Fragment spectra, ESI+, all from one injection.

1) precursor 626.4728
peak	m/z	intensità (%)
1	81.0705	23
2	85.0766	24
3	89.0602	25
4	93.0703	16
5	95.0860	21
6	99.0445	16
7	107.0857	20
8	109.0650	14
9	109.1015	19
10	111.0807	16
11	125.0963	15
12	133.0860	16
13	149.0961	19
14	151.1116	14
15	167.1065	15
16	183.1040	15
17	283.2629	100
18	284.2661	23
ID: Fragments with one fitting formula: 151.1116 C10H15O+, 111.0807 C7H11O+, 109.1015 C8H13+, 109.0650 C7H9O+, 107.0857 C8H11+, 99.0445 C5H7O2+, 95.0860 C7H11+, 93.0703 C7H9+, 89.0602 C4H9O2+, 85.0766 C4H9N2+, 81.0705 C6H9+. No formula scored well. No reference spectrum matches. Elutes at 351 s.

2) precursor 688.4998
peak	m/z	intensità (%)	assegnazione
1	81.0705	9	C6H9+
2	83.0861	13	C6H11+
3	91.0581	9
4	95.0860	9	C7H11+
5	97.1016	32	C7H13+
6	107.0858	13	C8H11+
7	125.0962	52
8	171.1014	11	C9H15O3+
9	189.1120	57	C9H17O4+
10	227.1276	100	C12H19O4+
11	228.1311	13
12	397.2218	45
13	398.2250	11
14	415.2321	34	C21H35O8+
15	483.3676	38	C28H51O6+
16	484.3711	14
17	653.4617	23	C37H65O9+ (H2O + NH3 lost)
18	654.4655	12
ID: Ion formula probably C37H70NO10+. Elutes at 359 s.

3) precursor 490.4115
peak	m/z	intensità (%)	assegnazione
1	79.0549	11	C6H7+
2	81.0705	22	C6H9+
3	83.0861	25	C6H11+
4	85.1018	17	C6H13+
5	95.0860	30	C7H11+
6	97.1016	40	C7H13+
7	107.0859	18	C8H11+
8	109.1015	18	C8H13+
9	123.1169	10	C9H15+
10	125.0963	40
11	143.1067	12	C8H15O2+
12	217.1433	73	C11H21O4+
13	218.1467	11
14	239.2369	19	C16H31O+
15	313.2733	100	C19H37O3+
16	314.2769	24
17	455.3732	97	C27H51O5+ (H2O + NH3 lost)
18	456.3767	33
ID: Ion formula probably C27H56NO6+. Elutes at 354 s.

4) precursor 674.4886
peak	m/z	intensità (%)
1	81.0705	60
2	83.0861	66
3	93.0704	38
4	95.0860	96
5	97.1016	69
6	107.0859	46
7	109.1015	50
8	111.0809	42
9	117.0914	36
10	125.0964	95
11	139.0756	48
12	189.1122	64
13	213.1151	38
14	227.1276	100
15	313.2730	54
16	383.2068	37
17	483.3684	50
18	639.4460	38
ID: Fragments with one fitting formula: 139.0756 C8H11O2+, 117.0914 C6H13O2+, 111.0809 C7H11O+, 109.1015 C8H13+, 107.0859 C8H11+, 97.1016 C7H13+, 95.0860 C7H11+, 93.0704 C7H9+, 83.0861 C6H11+, 81.0705 C6H9+. No formula scored well. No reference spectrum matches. Elutes at 353 s.

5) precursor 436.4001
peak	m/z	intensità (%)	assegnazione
1	81.0704	7	C6H9+
2	83.0869	5
3	85.1017	28	C6H13+
4	89.0602	100
5	95.0861	9	C7H11+
6	97.1015	7	C7H13+
7	107.0709	7	C4H11O3+
8	109.1014	6	C8H13+
9	133.0860	61
10	151.0984	7
11	173.1347	5
12	177.1120	12
13	195.1227	20	C8H19O5+
14	239.1488	32
15	391.3420	11	C22H47O5+ (C2H7N lost)
16	419.3372	5
17	419.3788	5
18	421.3520	29
ID: Ion C24H54NO5+, likely [M+NH4]+ of C24H50O5; structure open. Estimated probability 0.81. Elutes at 361 s.
Chance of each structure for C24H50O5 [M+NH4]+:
0.50 2-[2-[2-(2-hexadecoxyethoxy)ethoxy]ethoxy]ethanol, CCCCCCCCCCCCCCCCOCCOCCOCCOCCO
0.50 something else

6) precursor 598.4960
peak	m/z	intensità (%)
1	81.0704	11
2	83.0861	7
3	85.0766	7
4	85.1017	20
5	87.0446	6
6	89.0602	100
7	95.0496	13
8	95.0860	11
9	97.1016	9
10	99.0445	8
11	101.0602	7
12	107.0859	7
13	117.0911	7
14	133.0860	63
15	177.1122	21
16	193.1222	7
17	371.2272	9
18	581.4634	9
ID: Fragments with one fitting formula: 117.0911 C6H13O2+, 107.0859 C8H11+, 101.0602 C5H9O2+, 99.0445 C5H7O2+, 97.1016 C7H13+, 95.0860 C7H11+, 95.0496 C6H7O+, 89.0602 C4H9O2+, 87.0446 C4H7O2+, 85.1017 C6H13+, 85.0766 C4H9N2+, 83.0861 C6H11+, 81.0704 C6H9+. No formula scored well. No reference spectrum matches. Elutes at 353 s.

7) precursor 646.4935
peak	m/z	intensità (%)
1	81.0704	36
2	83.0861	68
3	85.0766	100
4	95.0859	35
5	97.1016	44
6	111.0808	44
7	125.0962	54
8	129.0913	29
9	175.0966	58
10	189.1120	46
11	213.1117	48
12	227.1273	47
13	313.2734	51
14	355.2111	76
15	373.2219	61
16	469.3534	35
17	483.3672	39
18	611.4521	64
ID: Fragments with one fitting formula: 129.0913 C7H13O2+, 111.0808 C7H11O+, 97.1016 C7H13+, 95.0859 C7H11+, 85.0766 C4H9N2+, 83.0861 C6H11+, 81.0704 C6H9+. No formula scored well. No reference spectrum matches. Elutes at 359 s.

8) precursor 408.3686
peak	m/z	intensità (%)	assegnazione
1	81.0704	8	C6H9+
2	83.0861	7	C6H11+
3	85.1017	18	C6H13+
4	89.0602	100
5	93.0704	7	C7H9+
6	95.0858	9	C7H11+
7	97.1017	9	C7H13+
8	107.0708	8	C4H11O3+
9	107.0868	6
10	109.1014	8	C8H13+
11	111.0808	10	C7H11O+
12	133.0860	41
13	153.0910	15
14	177.1127	8
15	195.1225	37	C8H19O5+
16	257.0441	15
17	391.3414	38	C22H47O5+ (NH3 lost)
18	392.3456	12
ID: [M+NH4]+ of C22H46O5; a weak lead is 2-[2-[2-(2-tetradecoxyethoxy)ethoxy]ethoxy]ethanol, CCCCCCCCCCCCCCOCCOCCOCCOCCO or something close to it. Likely class: Organooxygen compounds. Estimated probability 0.67. Elutes at 360 s.
Chance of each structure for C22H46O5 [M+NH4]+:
0.67 2-[2-[2-(2-tetradecoxyethoxy)ethoxy]ethoxy]ethanol, CCCCCCCCCCCCCCOCCOCCOCCOCCO
0.33 something else

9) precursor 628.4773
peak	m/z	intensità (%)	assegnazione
1	81.0704	67	C6H9+
2	83.0861	62	C6H11+
3	89.0602	67
4	91.0582	60
5	95.0496	43	C6H7O+
6	95.0860	82	C7H11+
7	97.1016	44	C7H13+
8	101.0601	100	C5H9O2+
9	107.0859	47	C8H11+
10	109.1015	50	C8H13+
11	111.0807	58	C7H11O+
12	125.0962	65
13	149.0962	45
14	167.1070	44	C10H15O2+
15	183.1017	41	C10H15O3+
16	285.0096	41
17	291.1584	46	C17H23O4+
18	355.0692	65
ID: Ion formula probably C35H66NO8+. This ion alone may not settle the call. Estimated probability 0.82. Elutes at 359 s.

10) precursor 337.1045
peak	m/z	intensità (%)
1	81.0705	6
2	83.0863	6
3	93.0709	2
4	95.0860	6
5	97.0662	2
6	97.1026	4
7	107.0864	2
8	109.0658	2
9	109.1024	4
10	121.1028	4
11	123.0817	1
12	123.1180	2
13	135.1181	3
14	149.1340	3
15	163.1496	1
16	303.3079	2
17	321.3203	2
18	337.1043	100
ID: Ion formula C18H18NaO5+; adduct and structure open. This ion alone may not settle the call. Elutes at 357 s.

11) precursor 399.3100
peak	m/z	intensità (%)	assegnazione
1	81.0705	14	C6H9+
2	83.0862	10	C6H11+
3	85.1018	7	C6H13+
4	89.0602	6
5	93.0713	6
6	95.0860	20	C7H11+
7	97.0652	33	C6H9O+
8	97.1017	7	C7H13+
9	107.0706	14	C4H11O3+
10	107.0858	5	C8H11+
11	109.1016	12	C8H13+
12	115.0757	8	C6H11O2+
13	121.1014	5
14	121.9662	6
15	123.1185	6
16	125.0599	33	C7H9O2+
17	143.0703	22	C7H11O3+
18	399.3083	100	precursor
ID: Ion formula probably C23H43O5+. Estimated probability 0.65. Elutes at 351 s.

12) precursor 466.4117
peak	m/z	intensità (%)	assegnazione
1	81.0704	23	C6H9+
2	83.0869	10
3	85.0660	10
4	85.1016	20	C6H13+
5	89.0602	100
6	95.0859	23	C7H11+
7	97.0660	10
8	97.1023	10
9	107.0870	11
10	109.1015	21	C8H13+
11	133.0860	61
12	149.0957	14
13	177.1125	13
14	180.9896	55
15	193.1223	21	C12H17O2+
16	237.0517	12
17	239.1481	31	C10H23O6+
18	449.3864	16
ID: Ion C25H56NO6+, likely [M+NH4]+ of C25H52O6; structure open. A better scan would help confirm this. Estimated probability 0.75. Elutes at 356 s.
Chance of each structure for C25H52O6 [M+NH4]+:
0.25 CCCCCCCCCCCCCCCOCCOCCOCCOCCOCCO
0.75 something else

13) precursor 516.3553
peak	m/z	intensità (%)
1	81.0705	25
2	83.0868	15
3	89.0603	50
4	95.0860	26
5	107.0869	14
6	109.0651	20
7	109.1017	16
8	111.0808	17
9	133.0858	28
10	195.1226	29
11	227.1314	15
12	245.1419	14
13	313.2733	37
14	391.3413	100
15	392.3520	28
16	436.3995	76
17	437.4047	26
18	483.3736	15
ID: Ion formula probably C24H54NO8S+. This spectrum alone may not be enough to confirm it. Elutes at 361 s.

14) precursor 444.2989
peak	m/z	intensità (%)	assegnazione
1	81.0704	7	C6H9+
2	83.0861	6	C6H11+
3	85.1017	19	C6H13+
4	89.0602	100	C4H9O2+
5	95.0859	10	C7H11+
6	97.1015	7	C7H13+
7	107.0706	7	C4H11O3+
8	107.0857	5	C8H11+
9	109.1013	5	C8H13+
10	133.0859	33
11	151.0964	98	C6H15O4+
12	152.0998	7
13	153.0909	8
14	191.1064	7	C12H15O2+
15	347.3153	83	C20H43O4+ (H3NO3S lost)
16	348.3187	22
17	409.3452	7
18	427.3567	22
ID: [M+NH4]+ of C20H42O7S; probably 2-[2-(2-tetradecoxyethoxy)ethoxy]ethyl hydrogen sulfate, CCCCCCCCCCCCCCOCCOCCOCCOS(=O)(=O)O or a near isomer. Likely class: Organic sulfuric acids and derivatives. Estimated probability 0.70. Elutes at 358 s.
Chance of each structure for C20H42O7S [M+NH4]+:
0.70 2-[2-(2-tetradecoxyethoxy)ethoxy]ethyl hydrogen sulfate, CCCCCCCCCCCCCCOCCOCCOCCOS(=O)(=O)O
0.30 something else

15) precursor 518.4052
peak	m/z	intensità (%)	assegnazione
1	81.0704	10	C6H9+
2	83.0861	15	C6H11+
3	85.1017	9	C6H13+
4	95.0860	12	C7H11+
5	97.1016	32	C7H13+
6	107.0858	9	C8H11+
7	109.1015	9	C8H13+
8	125.0962	47
9	171.1014	13	C9H15O3+
10	189.1120	48	C9H17O4+
11	227.1276	100	C12H19O4+
12	228.1310	15
13	245.1381	62	C12H21O5+
14	246.1414	9
15	313.2733	70	C19H37O3+
16	314.2768	17
17	483.3676	61	C28H51O6+ (H2O + NH3 lost)
18	484.3710	23
ID: Ion formula probably C28H56NO7+. Elutes at 351 s.

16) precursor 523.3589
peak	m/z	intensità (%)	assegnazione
1	81.0704	6	C6H9+
2	83.0861	3	C6H11+
3	85.0765	3
4	85.1018	4	C6H13+
5	87.0447	3	C4H7O2+
6	89.0602	12
7	93.0703	4	C7H9+
8	95.0861	5	C7H11+
9	107.0860	4	C8H11+
10	109.1015	5	C8H13+
11	121.1014	3
12	125.0962	3
13	133.0860	6
14	211.0940	10	C9H16NaO4+
15	267.1207	3	C12H20NaO5+
16	283.2629	3	C18H35O2+
17	313.2730	4	C19H37O3+
18	523.3600	100	precursor
ID: Ion formula probably C28H52NaO7+. Elutes at 352 s.

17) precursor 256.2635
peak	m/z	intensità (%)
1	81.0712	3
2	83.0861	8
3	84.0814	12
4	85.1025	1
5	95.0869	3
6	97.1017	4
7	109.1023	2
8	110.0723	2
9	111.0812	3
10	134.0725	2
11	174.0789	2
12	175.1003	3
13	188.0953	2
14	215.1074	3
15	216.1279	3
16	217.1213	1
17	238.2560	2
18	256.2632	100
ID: Ion formula C16H34NO+; adduct and structure open. Elutes at 355 s.

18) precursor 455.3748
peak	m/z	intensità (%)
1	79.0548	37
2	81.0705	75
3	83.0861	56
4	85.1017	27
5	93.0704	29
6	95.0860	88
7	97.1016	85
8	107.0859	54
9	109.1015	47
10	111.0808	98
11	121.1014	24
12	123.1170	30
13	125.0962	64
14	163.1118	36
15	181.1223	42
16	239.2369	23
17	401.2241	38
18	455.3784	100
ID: Fragments with one fitting formula: 163.1118 C11H15O+, 123.1170 C9H15+, 111.0808 C7H11O+, 109.1015 C8H13+, 107.0859 C8H11+, 97.1016 C7H13+, 95.0860 C7H11+, 93.0704 C7H9+, 85.1017 C6H13+, 83.0861 C6H11+, 81.0705 C6H9+, 79.0548 C6H7+. Formula candidates: C28H47N4O+ (score 0.10, explains 90%). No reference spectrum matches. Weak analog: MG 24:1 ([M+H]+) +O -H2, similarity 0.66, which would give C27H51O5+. Elutes at 354 s.

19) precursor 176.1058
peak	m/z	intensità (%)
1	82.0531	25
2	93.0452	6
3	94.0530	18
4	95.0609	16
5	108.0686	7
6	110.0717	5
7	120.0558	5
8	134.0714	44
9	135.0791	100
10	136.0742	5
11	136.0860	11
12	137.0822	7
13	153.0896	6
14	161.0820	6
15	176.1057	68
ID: Fragments with one fitting formula: 161.0820 C8H9N4+, 137.0822 C6H9N4+, 134.0714 C7H8N3+. No formula scored well. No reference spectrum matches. Elutes at 360 s.

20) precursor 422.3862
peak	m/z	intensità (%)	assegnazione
1	81.0706	6	C6H9+
2	85.1017	14	C6H13+
3	89.0602	82
4	95.0861	6	C7H11+
5	97.1016	6	C7H13+
6	107.0706	6	C4H11O3+
7	133.0860	37
8	151.0984	6
9	152.9948	20
10	162.9790	18
11	177.1124	9
12	180.9896	100
13	195.1227	37	C8H19O5+
14	199.0001	7
15	237.0524	13
16	387.3272	8
17	405.3577	19	C23H49O5+ (NH3 lost)
18	406.3636	8
ID: Ion formula probably C23H52NO5+. Estimated probability 0.85. Elutes at 355 s.

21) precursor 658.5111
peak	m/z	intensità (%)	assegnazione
1	81.0705	21	C6H9+
2	83.0861	14	C6H11+
3	85.1017	27	C6H13+
4	87.0446	11	C4H7O2+
5	89.0602	100	C4H9O2+
6	93.0704	9	C7H9+
7	95.0861	25	C7H11+
8	97.1017	16	C7H13+
9	107.0858	11	C8H11+
10	109.1016	18	C8H13+
11	117.0912	13	C6H13O2+
12	123.0806	19
13	125.0962	21
14	133.0860	62
15	177.1122	20	C8H17O4+
16	227.1276	16	C12H19O4+
17	313.2736	36	C19H37O3+
18	467.3728	10
ID: Ion formula probably C33H72NO11+. A better scan would help confirm this. Estimated probability 0.70. Elutes at 360 s.
Chance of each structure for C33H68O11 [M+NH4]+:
0.13 C13-Alcohol-10-ethoxylate, CCCCCCCCCCCCCOCCOCCOCCOCCOCCOCCOCCOCCOCCOCCO
0.87 something else

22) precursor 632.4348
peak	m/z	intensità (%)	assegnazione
1	81.0705	64	C6H9+
2	83.0860	53	C6H11+
3	85.0766	40
4	93.0703	41	C7H9+
5	95.0496	35	C6H7O+
6	95.0860	88	C7H11+
7	97.0653	38	C6H9O+
8	97.1016	62	C7H13+
9	107.0860	67	C8H11+
10	109.1014	62	C8H13+
11	125.0962	100
12	127.1119	40	C8H15O+
13	189.1120	76	C9H17O4+
14	213.1114	49	C11H17O4+
15	227.1276	74	C12H19O4+
16	387.2381	36	C20H35O7+
17	469.3527	50	C27H49O6+
18	632.4305	45	precursor
ID: Ion formula probably C33H62NO10+. This spectrum alone may not be enough to confirm it. Estimated probability 0.63. Elutes at 351 s.
Chance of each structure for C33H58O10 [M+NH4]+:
0.33 CCCCCCCCCc1ccc(OCCOCCOCCOCCOCCOCCOCCOCCOC(C)=O)cc1
0.03 CCCCCCCCCc1ccc(OCCOCCOCCOCCOCCOCCOCCOCCOCC=O)cc1
0.64 something else

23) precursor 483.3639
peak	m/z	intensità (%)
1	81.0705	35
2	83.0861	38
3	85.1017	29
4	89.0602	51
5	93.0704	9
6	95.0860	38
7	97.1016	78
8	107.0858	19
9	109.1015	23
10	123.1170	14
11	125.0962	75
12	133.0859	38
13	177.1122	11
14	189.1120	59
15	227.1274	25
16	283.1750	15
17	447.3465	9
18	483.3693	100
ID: Fragments with one fitting formula: 123.1170 C9H15+, 109.1015 C8H13+, 107.0858 C8H11+, 97.1016 C7H13+, 95.0860 C7H11+, 93.0704 C7H9+, 89.0602 C4H9O2+, 85.1017 C6H13+, 83.0861 C6H11+, 81.0705 C6H9+. Formula candidates: C23H51N2O8+ (score 0.09, explains 97%). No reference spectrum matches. Elutes at 351 s.

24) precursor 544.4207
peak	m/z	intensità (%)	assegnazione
1	81.0704	51	C6H9+
2	83.0860	31	C6H11+
3	95.0496	49	C6H7O+
4	95.0859	53	C7H11+
5	97.1015	44	C7H13+
6	107.0859	27	C8H11+
7	109.0651	35	C7H9O+
8	109.1016	31	C8H13+
9	111.0807	25	C7H11O+
10	125.0962	58
11	153.0911	30
12	189.1120	48	C9H17O4+
13	207.1014	35	C12H15O3+
14	227.1276	100	C12H19O4+
15	245.1379	65	C12H21O5+
16	339.2890	64	C21H39O3+
17	509.3841	59	C30H53O6+ (H2O + NH3 lost)
18	510.3862	27
ID: Ion formula probably C30H58NO7+. Elutes at 352 s.

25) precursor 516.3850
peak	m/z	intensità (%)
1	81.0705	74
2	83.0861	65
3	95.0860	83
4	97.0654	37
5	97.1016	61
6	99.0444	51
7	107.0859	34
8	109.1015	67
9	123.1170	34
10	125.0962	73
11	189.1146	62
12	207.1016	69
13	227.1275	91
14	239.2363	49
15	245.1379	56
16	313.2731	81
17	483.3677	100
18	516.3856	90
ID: Fragments with one fitting formula: 123.1170 C9H15+, 109.1015 C8H13+, 107.0859 C8H11+, 99.0444 C5H7O2+, 97.1016 C7H13+, 97.0654 C6H9O+, 95.0860 C7H11+, 83.0861 C6H11+, 81.0705 C6H9+. No formula scored well. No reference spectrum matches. Elutes at 355 s.

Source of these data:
Source given for the study: drinking fountain
Instrument: Q Exactive
Preparation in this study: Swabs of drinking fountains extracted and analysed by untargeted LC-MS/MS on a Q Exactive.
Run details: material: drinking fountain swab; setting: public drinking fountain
Dataset: Wide MS Course Human Habitat Group 5
Keywords: Metabolomics, Meta-metabolimcs
Repository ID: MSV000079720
